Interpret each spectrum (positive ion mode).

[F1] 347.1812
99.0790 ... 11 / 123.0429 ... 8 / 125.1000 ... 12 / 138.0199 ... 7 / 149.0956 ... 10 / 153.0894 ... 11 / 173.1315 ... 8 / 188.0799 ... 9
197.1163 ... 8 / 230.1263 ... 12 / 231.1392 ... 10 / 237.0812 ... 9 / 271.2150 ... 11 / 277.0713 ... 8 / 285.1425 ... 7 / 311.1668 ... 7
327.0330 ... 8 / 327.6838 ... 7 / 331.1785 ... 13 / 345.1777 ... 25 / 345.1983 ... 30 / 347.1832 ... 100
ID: Low-mass fragments fit 173.1315 C13H17+. Formula: undetermined. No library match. RT 4.7 min.

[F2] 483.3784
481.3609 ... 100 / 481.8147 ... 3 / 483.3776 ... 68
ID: Formula candidates: C27H51N2O5+ (score 0.49, explains 60%). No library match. RT 7.6 min.

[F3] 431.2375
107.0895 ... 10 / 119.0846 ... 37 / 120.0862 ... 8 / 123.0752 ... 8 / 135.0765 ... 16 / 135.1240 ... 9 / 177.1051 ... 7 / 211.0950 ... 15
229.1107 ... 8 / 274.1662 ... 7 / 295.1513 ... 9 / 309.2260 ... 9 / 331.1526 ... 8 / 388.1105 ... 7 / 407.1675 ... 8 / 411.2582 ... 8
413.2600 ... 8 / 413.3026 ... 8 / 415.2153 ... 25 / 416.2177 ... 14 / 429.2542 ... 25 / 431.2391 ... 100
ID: Low-mass fragments fit 119.0846 C9H11+. Formula: undetermined. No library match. RT 5.0 min.

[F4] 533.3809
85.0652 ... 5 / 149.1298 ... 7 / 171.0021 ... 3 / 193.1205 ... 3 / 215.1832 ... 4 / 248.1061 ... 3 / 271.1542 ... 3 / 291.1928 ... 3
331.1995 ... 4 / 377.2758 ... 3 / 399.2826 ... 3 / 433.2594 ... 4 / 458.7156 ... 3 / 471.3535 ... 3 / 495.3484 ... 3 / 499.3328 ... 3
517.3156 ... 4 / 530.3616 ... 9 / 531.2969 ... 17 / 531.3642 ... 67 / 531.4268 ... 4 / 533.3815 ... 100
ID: Main product ions: 291.1928 C16H28NaO3+, 271.1542 C14H23O5+, 85.0652 C5H9O+. Tentative composition C30H54NaO6+. RT 5.5 min.

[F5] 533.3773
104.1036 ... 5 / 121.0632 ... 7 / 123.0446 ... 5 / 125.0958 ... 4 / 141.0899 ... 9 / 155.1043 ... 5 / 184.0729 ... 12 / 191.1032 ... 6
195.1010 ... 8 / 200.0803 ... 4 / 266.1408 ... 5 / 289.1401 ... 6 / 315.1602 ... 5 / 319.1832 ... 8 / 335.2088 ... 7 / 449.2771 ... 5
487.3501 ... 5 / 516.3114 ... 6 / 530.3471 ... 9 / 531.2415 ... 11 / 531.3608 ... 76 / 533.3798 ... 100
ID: Low-mass fragments fit 125.0958 C8H13O+, 123.0446 C7H7O2+. Formula: undetermined. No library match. RT 4.9 min.

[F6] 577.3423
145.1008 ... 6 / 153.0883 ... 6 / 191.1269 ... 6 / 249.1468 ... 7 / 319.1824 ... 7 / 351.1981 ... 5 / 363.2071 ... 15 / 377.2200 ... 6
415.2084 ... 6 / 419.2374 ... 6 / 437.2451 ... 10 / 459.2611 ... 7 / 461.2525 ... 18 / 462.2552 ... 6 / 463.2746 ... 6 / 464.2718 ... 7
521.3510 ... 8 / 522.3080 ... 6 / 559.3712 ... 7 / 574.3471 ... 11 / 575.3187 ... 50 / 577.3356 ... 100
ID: Low-mass fragments fit 145.1008 C11H13+. Formula: undetermined. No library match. RT 4.6 min.

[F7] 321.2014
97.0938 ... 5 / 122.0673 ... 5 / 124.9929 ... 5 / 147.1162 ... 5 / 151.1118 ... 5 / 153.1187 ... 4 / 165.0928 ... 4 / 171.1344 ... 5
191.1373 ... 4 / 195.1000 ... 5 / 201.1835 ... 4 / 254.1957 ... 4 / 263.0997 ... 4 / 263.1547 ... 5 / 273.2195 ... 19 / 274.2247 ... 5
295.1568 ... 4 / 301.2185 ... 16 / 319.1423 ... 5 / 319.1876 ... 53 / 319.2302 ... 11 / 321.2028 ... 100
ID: Low-mass fragments fit 151.1118 C10H15O+. Formula: undetermined. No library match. RT 4.7 min.

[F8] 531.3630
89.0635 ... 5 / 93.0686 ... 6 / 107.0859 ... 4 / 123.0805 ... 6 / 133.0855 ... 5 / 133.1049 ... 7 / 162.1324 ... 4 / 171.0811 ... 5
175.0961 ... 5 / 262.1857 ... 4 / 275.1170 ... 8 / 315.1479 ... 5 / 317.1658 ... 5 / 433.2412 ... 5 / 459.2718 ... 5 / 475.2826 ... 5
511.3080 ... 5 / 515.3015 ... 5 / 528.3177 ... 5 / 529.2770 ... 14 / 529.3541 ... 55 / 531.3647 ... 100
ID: Low-mass fragments fit 133.0855 C6H13O3+, 123.0805 C8H11O+, 107.0859 C8H11+. Formula: undetermined. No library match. RT 5.2 min.
